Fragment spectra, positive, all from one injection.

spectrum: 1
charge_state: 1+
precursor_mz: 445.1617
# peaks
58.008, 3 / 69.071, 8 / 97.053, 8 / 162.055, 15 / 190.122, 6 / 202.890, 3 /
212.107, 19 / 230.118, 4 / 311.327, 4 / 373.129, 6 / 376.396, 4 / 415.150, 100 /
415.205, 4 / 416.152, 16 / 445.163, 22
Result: C22H30KO7+; most likely C22H30O7 as [M+K]+. No structure assigned. This ion alone may not settle the call. Eluted at 11.3 min.

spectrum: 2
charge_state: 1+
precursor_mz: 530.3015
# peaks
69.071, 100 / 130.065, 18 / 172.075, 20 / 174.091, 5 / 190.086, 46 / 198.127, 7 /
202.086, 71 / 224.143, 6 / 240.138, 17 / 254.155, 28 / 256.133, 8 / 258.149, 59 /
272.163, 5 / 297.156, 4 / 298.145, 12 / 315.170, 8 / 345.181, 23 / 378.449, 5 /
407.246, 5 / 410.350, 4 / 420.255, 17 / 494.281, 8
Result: Best ion formula, uncertain: C32H40N3O4+. Eluted at 11.3 min.

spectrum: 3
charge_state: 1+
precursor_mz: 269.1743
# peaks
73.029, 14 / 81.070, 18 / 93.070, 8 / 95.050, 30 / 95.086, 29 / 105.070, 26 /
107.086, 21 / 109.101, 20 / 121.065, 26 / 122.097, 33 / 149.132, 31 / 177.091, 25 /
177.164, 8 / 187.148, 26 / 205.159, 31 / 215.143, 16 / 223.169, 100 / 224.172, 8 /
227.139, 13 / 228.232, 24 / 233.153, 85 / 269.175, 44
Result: C15H25O4+; most likely C15H24O4 as [M+H]+. No structure assigned. Eluted at 11.3 min.

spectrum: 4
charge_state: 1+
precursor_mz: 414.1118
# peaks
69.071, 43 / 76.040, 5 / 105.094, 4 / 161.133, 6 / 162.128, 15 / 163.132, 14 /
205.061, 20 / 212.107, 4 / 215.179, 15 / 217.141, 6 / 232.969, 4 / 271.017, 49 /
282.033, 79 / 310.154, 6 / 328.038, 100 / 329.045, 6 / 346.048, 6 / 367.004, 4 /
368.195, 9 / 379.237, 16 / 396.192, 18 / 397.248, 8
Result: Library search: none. Formula candidates: C20H20N3O5S+ 0.58. Top candidate: [M+H]+ of C20H19N3O5S. Fragments with one fitting formula: 162.128 C11H16N+, 161.133 C12H17+, 69.071 C5H9+. Eluted at 11.2 min.

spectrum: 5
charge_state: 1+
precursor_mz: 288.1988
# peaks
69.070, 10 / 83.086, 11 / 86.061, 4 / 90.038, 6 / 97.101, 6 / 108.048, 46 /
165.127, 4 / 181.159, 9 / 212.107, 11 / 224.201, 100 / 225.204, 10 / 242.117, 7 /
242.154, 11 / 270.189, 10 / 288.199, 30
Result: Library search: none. Formula candidates: C15H30NO2S+ 0.85. Top candidate: [M+H]+ of C15H29NO2S. Neutral losses: H2O to 270.189. Fragments with one fitting formula: 97.101 C7H13+, 83.086 C6H11+, 69.070 C5H9+. Eluted at 11.2 min.

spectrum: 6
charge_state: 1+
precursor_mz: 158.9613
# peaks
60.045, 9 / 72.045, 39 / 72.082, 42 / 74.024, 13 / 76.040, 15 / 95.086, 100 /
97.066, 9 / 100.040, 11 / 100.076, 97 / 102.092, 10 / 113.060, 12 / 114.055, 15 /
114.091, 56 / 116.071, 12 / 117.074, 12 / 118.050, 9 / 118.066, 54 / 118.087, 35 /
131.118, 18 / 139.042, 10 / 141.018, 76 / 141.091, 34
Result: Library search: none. Formula: undetermined. Eluted at 11.3 min.

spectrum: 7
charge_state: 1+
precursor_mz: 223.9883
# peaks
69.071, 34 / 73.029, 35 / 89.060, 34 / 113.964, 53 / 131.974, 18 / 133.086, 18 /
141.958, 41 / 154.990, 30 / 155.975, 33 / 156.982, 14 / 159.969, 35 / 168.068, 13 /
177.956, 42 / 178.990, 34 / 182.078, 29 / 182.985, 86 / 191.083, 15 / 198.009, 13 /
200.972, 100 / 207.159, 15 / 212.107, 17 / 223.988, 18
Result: Likely inorganic or metal-containing ion. Eluted at 11.3 min.

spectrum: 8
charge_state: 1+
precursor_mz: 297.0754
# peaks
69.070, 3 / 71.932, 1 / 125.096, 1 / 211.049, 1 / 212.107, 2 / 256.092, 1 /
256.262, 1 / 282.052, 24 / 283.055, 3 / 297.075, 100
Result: Best ion formula, uncertain: C17H13O5+. Eluted at 11.3 min.

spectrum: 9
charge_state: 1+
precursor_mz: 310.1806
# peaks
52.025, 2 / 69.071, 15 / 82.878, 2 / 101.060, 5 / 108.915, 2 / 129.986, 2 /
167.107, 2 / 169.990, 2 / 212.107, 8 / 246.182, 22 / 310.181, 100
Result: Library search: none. Formula: undetermined. Fragments with one fitting formula: 101.060 C5H9O2+, 69.071 C5H9+. Eluted at 11.3 min.

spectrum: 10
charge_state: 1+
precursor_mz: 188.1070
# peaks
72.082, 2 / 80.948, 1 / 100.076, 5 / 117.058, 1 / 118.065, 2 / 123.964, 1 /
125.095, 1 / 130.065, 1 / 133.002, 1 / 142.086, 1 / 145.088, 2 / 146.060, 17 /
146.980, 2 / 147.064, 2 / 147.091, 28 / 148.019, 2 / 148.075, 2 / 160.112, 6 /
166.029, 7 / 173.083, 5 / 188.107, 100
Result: Composition C12H14NO+; not identified further. Eluted at 11.4 min.

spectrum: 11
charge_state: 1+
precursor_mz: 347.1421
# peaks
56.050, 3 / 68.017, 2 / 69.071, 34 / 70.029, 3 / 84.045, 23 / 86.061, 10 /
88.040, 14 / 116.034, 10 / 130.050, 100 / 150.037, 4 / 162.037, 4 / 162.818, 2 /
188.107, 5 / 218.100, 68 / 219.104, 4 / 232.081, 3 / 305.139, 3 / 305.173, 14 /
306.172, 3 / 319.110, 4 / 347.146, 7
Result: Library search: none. Formula candidates: C18H23N2O3S+ 0.56. Top candidate: [M+H]+ of C18H22N2O3S. Neutral losses: C5H7NO3 to 218.100. Fragments with one fitting formula: 130.050 C5H8NO3+, 84.045 C4H6NO+, 69.071 C5H9+. Eluted at 11.2 min.

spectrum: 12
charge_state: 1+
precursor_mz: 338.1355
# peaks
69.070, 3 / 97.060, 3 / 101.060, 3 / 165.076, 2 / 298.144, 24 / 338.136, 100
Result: Best ion formula, uncertain: C18H21NNaO4+. Eluted at 11.3 min.
Possible structures for C18H21NO4 [M+Na]+ (probability): oxycodone, COc1ccc2c3c1OC1C(=O)CCC4(O)C(C2)N(C)CCC314 (30%); not listed (70%)

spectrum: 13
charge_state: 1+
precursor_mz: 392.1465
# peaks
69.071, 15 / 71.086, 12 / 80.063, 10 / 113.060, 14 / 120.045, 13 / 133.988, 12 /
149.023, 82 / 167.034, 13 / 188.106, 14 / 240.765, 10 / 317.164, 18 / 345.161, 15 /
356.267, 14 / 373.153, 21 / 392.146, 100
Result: Best ion formula, uncertain: C21H23NNaO5+. This ion alone may not settle the call. Eluted at 11.3 min.

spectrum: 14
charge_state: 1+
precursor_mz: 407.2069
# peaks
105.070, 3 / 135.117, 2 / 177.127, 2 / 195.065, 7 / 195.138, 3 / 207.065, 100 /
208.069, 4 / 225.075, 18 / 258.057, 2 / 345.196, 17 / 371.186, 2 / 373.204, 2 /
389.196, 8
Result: C22H31O7+; most likely C22H30O7 as [M+H]+. No structure assigned. Eluted at 11.3 min.
Possible structures for C22H30O7 [M+H]+ (probability): COc1c(C)c2c(c(O)c1CC=C(C)CCCC(C)C(O)CC(=O)O)C(=O)OC2 (36%); CCOC(OCC)C(=O)CCC(C)=CCc1c(O)c2c(c(C)c1OC)COC2=O (14%); not listed (50%)

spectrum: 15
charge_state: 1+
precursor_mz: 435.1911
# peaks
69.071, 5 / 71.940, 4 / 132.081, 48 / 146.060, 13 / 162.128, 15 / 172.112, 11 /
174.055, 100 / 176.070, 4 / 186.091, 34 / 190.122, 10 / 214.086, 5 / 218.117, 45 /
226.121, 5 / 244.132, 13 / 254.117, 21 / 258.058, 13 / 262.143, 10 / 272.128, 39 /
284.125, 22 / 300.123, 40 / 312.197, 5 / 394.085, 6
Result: Best ion formula, uncertain: C25H27N2O5+. Eluted at 11.2 min.

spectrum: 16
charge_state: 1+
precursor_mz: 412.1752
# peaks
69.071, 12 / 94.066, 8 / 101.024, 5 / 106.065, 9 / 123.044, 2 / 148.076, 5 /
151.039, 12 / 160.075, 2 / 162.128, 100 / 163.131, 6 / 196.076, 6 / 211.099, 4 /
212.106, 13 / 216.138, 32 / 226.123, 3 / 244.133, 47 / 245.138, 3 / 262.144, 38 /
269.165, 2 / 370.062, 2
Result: C23H26NO6+; most likely C23H25NO6 as [M+H]+. No structure assigned. Eluted at 11.2 min.

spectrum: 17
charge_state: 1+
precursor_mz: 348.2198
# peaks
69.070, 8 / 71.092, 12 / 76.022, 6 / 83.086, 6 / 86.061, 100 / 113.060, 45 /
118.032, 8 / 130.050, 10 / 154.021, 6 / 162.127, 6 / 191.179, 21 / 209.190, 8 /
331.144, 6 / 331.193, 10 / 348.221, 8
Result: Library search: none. Formula candidates: C17H34NO4S+ 0.74. Neutral losses: NH3 to 331.193. Fragments with one fitting formula: 130.050 C5H8NO3+, 113.060 C6H9O2+, 86.061 C4H8NO+. Eluted at 11.3 min.

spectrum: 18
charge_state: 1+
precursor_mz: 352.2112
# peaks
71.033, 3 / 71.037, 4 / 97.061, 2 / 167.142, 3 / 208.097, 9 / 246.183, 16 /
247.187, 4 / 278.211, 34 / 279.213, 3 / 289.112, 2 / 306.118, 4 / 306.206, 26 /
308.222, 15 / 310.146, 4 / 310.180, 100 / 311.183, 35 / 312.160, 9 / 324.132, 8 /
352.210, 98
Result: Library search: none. Formula: undetermined. Neutral losses: CO2 to 308.222, CH2O2 to 306.206, C2H2O3 to 278.211. Eluted at 11.3 min.

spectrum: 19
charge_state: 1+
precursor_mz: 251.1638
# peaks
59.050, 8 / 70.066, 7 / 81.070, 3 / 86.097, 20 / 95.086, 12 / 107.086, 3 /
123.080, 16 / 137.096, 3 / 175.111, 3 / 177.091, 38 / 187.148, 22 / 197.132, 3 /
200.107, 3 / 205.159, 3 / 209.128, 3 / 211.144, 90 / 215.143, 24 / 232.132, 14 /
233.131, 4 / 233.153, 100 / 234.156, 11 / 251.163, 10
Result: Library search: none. Formula: undetermined. Neutral losses: H2O to 233.153, 2 H2O to 215.143, CH2O2 + H2O to 187.148. Fragments with one fitting formula: 95.086 C7H11+, 86.097 C5H12N+, 59.050 C3H7O+. Eluted at 11.3 min.

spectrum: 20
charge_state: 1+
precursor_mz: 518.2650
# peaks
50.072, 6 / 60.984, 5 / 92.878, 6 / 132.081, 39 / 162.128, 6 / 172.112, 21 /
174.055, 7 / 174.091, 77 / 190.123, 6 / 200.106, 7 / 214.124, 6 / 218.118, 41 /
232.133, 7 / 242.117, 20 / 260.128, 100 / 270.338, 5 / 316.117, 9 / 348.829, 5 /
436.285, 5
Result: Best ion formula, uncertain: C30H36N3O5+. Eluted at 11.2 min.

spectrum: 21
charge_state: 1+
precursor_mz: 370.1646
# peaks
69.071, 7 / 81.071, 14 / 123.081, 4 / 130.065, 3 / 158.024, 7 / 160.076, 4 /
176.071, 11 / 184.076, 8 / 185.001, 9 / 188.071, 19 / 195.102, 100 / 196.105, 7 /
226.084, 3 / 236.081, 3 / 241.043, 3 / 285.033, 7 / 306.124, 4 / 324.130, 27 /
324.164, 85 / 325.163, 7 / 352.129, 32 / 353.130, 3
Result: Best ion formula, uncertain: C21H24NO5+. Eluted at 11.3 min.

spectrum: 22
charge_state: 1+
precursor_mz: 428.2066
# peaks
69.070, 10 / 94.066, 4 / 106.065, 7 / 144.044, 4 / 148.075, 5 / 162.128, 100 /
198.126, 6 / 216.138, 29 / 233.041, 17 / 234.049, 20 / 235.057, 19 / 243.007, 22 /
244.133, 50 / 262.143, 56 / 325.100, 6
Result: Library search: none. Formula candidates: C17H35NO9P+ 0.10. Fragments with one fitting formula: 162.128 C11H16N+, 106.065 C7H8N+, 69.070 C5H9+. Eluted at 11.3 min.

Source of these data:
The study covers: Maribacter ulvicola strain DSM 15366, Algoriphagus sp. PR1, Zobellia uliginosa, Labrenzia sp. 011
Run details: extract: SPE with methanol steps (20, 50, 100%); medium: marine broth
Project: SPE extracts of four marine bacteria cultured in marine broth
